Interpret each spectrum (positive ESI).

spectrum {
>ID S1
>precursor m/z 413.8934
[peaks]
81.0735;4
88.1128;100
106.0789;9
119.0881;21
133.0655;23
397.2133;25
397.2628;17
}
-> Likely inorganic or metal-containing ion. This scan alone may not settle the call. (p = 0.64). tR 0.6 min.

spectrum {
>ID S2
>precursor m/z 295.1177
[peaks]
97.0303;6
103.0596;5
105.0701;17 = C8H9+ (loss of C7H10O6)
133.0647;100 = C9H9O+ (loss of C6H10O5)
149.0227;34 = C8H5O3+ (loss of C7H14O3)
151.0766;11
165.1246;9
212.1397;9
249.2156;11
277.1085;17 = C15H17O5+ (loss of H2O)
277.1383;14
277.2167;75
278.1485;11
295.1174;73 = C15H19O6+ (precursor)
}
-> Ion C15H19O6+, likely [M+H]+ of C15H18O6; structure open. This scan alone may not settle the call. (p = 0.72). tR 0.6 min.

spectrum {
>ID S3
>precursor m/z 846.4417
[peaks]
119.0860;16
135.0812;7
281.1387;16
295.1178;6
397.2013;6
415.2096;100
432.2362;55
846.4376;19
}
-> By mass alone: 135.0812 C9H11O+, 119.0860 C9H11+. tR 0.6 min.

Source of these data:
Organism or sample type: Homo sapiens
Sample metadata: method: reversed-phase LC-MS, positive mode, QTOF; material: plasma; clinical group: healthy control; treatment: peak exercise
Study: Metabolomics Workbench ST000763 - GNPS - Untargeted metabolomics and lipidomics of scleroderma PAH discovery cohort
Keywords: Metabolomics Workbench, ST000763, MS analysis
